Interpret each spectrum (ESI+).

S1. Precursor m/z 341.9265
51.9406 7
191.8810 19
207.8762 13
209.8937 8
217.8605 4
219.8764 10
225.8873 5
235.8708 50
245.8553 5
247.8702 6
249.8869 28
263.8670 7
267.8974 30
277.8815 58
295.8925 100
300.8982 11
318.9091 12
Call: Likely inorganic or metal-containing ion. tR 158 s.

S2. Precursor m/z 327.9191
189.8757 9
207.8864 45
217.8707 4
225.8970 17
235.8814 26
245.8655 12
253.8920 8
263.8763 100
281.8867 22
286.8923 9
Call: Likely inorganic or metal-containing ion. tR 158 s.

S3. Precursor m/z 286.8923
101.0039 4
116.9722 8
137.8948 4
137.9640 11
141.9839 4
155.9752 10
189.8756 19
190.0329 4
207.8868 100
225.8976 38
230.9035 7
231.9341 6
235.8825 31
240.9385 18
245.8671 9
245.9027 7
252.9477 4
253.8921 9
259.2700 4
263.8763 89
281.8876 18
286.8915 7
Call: Likely inorganic or metal-containing ion. tR 158 s.

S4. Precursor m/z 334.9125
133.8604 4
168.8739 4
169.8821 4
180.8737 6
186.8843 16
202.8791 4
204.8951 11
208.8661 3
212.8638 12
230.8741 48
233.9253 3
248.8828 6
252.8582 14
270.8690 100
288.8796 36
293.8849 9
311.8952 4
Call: Likely inorganic or metal-containing ion. tR 158 s.

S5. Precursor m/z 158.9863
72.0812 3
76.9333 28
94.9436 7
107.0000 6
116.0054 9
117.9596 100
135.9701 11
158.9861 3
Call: Likely inorganic or metal-containing ion. tR 159 s.

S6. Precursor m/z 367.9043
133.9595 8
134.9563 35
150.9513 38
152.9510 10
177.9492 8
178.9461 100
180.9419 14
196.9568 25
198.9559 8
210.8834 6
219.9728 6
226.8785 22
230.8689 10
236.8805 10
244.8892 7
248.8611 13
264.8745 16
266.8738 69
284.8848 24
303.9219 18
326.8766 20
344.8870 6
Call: Likely inorganic or metal-containing ion. tR 159 s.

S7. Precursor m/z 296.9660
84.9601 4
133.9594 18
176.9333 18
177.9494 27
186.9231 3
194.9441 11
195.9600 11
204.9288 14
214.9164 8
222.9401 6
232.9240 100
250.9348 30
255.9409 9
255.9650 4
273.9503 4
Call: Likely inorganic or metal-containing ion. tR 160 s.

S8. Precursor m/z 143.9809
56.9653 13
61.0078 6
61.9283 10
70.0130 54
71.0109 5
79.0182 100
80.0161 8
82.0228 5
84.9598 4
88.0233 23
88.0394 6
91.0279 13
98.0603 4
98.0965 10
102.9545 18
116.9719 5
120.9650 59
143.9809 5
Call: Formula: undetermined. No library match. tR 160 s.

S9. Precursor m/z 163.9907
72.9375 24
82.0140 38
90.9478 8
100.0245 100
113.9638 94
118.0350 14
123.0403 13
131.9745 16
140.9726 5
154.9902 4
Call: Reads as iron adduct ion (FeC5H6N3+). tR 160 s.

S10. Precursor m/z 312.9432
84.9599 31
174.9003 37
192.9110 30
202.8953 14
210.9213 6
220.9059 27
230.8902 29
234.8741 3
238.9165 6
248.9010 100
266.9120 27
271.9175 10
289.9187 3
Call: Likely inorganic or metal-containing ion. tR 160 s.

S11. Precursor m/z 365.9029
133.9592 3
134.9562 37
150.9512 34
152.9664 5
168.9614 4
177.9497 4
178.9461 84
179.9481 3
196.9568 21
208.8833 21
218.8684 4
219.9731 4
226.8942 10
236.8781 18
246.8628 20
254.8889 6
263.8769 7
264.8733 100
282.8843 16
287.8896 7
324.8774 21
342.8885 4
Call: Likely inorganic or metal-containing ion. tR 160 s.

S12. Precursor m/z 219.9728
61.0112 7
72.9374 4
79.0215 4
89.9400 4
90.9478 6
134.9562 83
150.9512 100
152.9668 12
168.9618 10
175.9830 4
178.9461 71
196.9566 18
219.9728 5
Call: Likely inorganic or metal-containing ion. tR 161 s.

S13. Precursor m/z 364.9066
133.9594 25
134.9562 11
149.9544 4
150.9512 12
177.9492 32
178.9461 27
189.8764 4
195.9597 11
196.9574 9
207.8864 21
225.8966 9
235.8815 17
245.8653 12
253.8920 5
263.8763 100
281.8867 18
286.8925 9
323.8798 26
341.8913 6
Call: Likely inorganic or metal-containing ion. tR 161 s.

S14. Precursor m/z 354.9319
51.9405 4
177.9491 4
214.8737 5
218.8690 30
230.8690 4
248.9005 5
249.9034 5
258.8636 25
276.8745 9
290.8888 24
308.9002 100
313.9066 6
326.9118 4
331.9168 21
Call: Likely inorganic or metal-containing ion. tR 162 s.

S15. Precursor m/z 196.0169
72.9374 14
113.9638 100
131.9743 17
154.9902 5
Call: Likely inorganic or metal-containing ion. tR 162 s.

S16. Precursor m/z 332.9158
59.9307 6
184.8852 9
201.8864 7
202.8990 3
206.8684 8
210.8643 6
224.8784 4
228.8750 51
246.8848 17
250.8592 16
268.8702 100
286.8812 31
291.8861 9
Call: Likely inorganic or metal-containing ion. tR 163 s.

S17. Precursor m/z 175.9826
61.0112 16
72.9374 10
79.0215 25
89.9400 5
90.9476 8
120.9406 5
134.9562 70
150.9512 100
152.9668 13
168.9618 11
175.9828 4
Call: Likely inorganic or metal-containing ion. tR 163 s.

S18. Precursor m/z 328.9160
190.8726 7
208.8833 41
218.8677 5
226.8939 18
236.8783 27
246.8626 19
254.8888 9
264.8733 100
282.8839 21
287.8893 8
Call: Likely inorganic or metal-containing ion. tR 163 s.

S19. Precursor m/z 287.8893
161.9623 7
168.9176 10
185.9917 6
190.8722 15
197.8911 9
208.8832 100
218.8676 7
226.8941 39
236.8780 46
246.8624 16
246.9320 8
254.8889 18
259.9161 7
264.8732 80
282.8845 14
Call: Likely inorganic or metal-containing ion. tR 164 s.

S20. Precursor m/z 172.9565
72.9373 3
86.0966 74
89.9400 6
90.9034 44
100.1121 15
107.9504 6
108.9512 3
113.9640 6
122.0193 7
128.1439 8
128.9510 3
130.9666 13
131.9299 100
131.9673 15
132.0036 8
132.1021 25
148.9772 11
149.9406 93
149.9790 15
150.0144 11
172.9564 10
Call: Likely inorganic or metal-containing ion. tR 164 s.

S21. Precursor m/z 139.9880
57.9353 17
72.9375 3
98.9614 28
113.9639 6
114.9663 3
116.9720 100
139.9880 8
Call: Likely inorganic or metal-containing ion. tR 165 s.

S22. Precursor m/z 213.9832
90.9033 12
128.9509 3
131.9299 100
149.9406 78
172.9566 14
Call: Likely inorganic or metal-containing ion. tR 165 s.

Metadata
MS platform: Q Exactive
Study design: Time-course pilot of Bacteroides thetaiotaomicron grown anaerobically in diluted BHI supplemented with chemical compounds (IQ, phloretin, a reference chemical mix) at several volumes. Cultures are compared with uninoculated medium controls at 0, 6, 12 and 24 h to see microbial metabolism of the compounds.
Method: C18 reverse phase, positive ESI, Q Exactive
Run type: blank
Data set: Bacteroides thetaiotaomicron
MassIVE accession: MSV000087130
